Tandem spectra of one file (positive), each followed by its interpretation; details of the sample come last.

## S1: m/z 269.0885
strong (>30%): 136.0754 [C8H10NO+] 137.0454 [C5H5N4O+] 165.0544
medium (5-30%): 119.0486 [C8H7O+] 123.0443 [C7H7O2+] 137.0802 138.0490 147.0444 182.0816 [C9H12NO3+]
weak (<5%): 91.0539 107.0502 160.0766 166.0579 178.0874
Call: [M+H]+ of C10H12N4O5; best candidate, uncertain: Inosine, O=c1nc[nH]c2c1ncn2C1OC(CO)C(O)C1O. Retention time: 0.4 min.
Possible structures for C10H12N4O5 [M+H]+ (probability): Inosine, O=c1nc[nH]c2c1ncn2C1OC(CO)C(O)C1O: 51%; Allopurinol riboside, OCC1OC(n2ncc3c(O)ncnc32)C(O)C1O: 15%; something else: 34%

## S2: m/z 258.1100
strong (>30%): 86.0969 [C5H12N+] 123.0553 [C6H7N2O+] 130.0496 [C5H8NO3+] 215.1387
medium (5-30%): 84.0448 [C4H6NO+] 84.0819 98.9850 104.1072 112.0499 [C4H6N3O+] 124.9998 126.0655 [C5H8N3O+] 129.0181 [C5H5O4+] 129.1027 131.0519 137.0451 [C4H9O5+] 147.0761 [C5H11N2O3+] 157.0117 184.0733 [C9H12O4+•]
Call: Tentative composition C10H16N3O5+. Retention time: 0.3 min.

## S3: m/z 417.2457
strong (>30%): 241.1296 [C10H17N4O3+] 304.1617 [C11H22N5O5+] 417.2454 [C17H33N6O6+ precursor]
medium (5-30%): 70.0658 [C4H8N+] 112.0866 [C5H10N3+] 140.0818 [C6H10N3O+] 157.1081 [C6H13N4O+] 197.1287 [C10H17N2O2+] 199.1083 [C9H15N2O3+] 226.1191 [C10H16N3O3+] 243.1334 258.1574 269.1232 286.1508 [C11H20N5O4+] 287.1345 [C11H19N4O5+] 305.1655 400.2196 [C17H30N5O6+] 401.2212
Call: [M+H]+ of C17H32N6O6; a weak lead is Arg-Glu-Ile, CCC(C)C(NC(=O)C(CCC(=O)O)NC(=O)C(N)CCCN=C(N)N)C(=O)O or something close to it. Class: Polypeptides. Retention time: 0.5 min.
Possible structures for C17H32N6O6 [M+H]+ (probability): Arg-Glu-Ile, CCC(C)C(NC(=O)C(CCC(=O)O)NC(=O)C(N)CCCN=C(N)N)C(=O)O: 16%; Arg-Glu-Leu, CC(C)CC(NC(=O)C(CCC(=O)O)NC(=O)C(N)CCCN=C(N)N)C(=O)O: 10%; something else: 74%

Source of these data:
Organism: Mus musculus
Instrument: impact
Preparation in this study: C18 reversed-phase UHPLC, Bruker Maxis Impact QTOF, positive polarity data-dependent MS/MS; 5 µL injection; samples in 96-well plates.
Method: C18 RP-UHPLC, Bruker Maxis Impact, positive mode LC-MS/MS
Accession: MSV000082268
